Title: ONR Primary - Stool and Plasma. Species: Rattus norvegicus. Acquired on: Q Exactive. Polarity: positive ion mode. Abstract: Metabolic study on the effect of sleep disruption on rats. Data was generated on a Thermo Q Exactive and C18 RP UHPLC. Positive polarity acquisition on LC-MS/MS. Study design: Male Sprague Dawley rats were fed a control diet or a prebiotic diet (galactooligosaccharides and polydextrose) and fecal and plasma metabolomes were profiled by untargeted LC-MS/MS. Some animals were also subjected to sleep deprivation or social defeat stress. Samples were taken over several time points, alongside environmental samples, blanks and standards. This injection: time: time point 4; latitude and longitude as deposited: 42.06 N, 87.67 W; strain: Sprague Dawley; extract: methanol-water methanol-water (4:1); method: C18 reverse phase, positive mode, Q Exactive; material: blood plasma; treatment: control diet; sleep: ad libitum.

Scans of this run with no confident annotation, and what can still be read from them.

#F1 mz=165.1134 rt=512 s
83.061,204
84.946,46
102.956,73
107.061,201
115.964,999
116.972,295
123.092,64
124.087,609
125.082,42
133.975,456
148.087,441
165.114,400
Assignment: Tentative composition C8H13N4+.

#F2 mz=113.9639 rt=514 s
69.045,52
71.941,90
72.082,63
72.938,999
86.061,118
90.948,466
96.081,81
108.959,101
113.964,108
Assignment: Reads as iron adduct ion (FeC2H4NO+). Confidence 0.97.

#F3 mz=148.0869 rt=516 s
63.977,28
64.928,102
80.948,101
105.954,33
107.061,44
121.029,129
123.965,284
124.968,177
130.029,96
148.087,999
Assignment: Tentative composition C8H10N3+.

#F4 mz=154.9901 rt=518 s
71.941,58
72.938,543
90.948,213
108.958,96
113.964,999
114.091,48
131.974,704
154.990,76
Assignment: Reads as inorganic or metal-containing ion. Confidence 0.80.

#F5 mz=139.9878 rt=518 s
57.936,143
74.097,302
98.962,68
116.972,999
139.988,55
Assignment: Reads as inorganic or metal-containing ion. Confidence 0.80.

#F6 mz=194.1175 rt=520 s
58.066,144 [C3H8N+]
77.067,24
79.989,28
117.838,22
135.044,513 [C8H7O2+]
136.048,34
146.820,21
194.117,999 [precursor]
Assignment: Tentative composition C11H16NO2+. Confidence 0.66.
Ranked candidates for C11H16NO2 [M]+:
  0.47 (3-carboxyphenyl)methyl-trimethylazanium, C[N+](C)(C)Cc1cccc(C(=O)O)c1
  0.05 (4-carboxyphenyl)methyl-trimethylazanium, C[N+](C)(C)Cc1ccc(C(=O)O)cc1
  0.48 none of these

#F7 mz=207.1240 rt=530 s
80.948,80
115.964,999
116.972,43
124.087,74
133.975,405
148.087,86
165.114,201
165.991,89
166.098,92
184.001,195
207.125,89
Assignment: Composition C10H15N4O+; not identified further. This scan alone may not settle the call. Much of the strong signal is not assigned to this ion.

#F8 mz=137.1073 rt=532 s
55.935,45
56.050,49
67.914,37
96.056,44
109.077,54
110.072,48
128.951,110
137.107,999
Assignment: Tentative composition C8H13N2+. This scan alone may not settle the call.

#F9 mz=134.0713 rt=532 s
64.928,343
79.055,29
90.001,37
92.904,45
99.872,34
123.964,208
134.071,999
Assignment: Composition C7H8N3+; not identified further.

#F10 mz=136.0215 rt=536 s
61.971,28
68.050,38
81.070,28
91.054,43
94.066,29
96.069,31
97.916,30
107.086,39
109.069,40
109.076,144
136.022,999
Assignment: Formula: undetermined. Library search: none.

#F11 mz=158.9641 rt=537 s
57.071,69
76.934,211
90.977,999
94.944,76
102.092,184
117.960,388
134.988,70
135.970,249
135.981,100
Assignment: Reads as inorganic or metal-containing ion. Confidence 0.80.

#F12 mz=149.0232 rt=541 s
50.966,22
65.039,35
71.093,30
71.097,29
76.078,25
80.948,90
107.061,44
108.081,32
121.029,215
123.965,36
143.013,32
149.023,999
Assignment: Composition C8H5O3+; not identified further.

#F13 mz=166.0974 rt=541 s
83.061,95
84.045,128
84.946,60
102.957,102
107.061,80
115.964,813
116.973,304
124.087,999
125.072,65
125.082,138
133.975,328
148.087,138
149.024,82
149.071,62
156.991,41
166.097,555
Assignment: Composition C8H12N3O+; not identified further. This scan alone may not settle the call.

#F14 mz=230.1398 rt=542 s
82.061,38
83.007,38
124.087,68 [C6H10N3+]
148.087,157 [C8H10N3+]
148.098,53
189.113,49
230.140,999 [precursor]
Assignment: Composition C12H16N5+; not identified further. This scan alone may not settle the call. Confidence 0.93.

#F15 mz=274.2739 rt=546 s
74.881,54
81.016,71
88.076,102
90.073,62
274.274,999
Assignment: Composition C16H36NO2+; not identified further.

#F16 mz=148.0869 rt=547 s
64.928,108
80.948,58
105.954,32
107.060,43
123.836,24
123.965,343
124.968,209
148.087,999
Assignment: Tentative composition C8H10N3+.

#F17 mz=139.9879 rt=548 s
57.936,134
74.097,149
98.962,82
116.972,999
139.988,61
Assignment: Reads as nickel adduct ion (NiC4H6N2+). Confidence 0.60.

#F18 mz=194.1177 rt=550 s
58.066,194 [C3H8N+]
74.011,52
112.965,54
135.045,503 [C8H7O2+]
194.117,999 [precursor]
Assignment: Ion C11H16NO2+, likely [M+H]+ of C11H15NO2; structure open. Confidence 0.87.
Ranked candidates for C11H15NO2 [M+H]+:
  0.12 1,3-Benzodioxolylbutanamine, CCC(N)Cc1ccc2c(c1)OCO2
  0.88 none of these

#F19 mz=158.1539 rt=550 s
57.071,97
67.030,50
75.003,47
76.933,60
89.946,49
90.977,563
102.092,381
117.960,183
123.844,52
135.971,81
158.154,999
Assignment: Ion C9H20NO+, likely [M+H]+ of C9H19NO; structure open.

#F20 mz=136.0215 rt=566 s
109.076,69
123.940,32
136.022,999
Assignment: Tentative composition C7H6NS+. This scan alone may not settle the call.

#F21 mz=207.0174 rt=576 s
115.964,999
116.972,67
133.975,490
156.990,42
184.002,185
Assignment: Reads as inorganic or metal-containing ion. This scan alone may not settle the call. Confidence 0.78.

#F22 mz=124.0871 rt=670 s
83.061,31 [C4H7N2+]
105.095,25
124.087,999 [precursor]
Assignment: Composition C6H10N3+; not identified further. This scan alone may not settle the call. Confidence 0.97.

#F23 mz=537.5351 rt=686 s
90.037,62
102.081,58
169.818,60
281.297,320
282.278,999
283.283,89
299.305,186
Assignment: Tentative composition C34H69N2O2+. This scan alone may not settle the call.

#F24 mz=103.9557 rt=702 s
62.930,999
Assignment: Reads as inorganic or metal-containing ion. This scan alone may not settle the call. Confidence 0.76.

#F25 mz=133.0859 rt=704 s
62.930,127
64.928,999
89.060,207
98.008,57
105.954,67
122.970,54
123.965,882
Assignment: Tentative composition C6H13O3+. Much of the strong signal is not assigned to this ion.
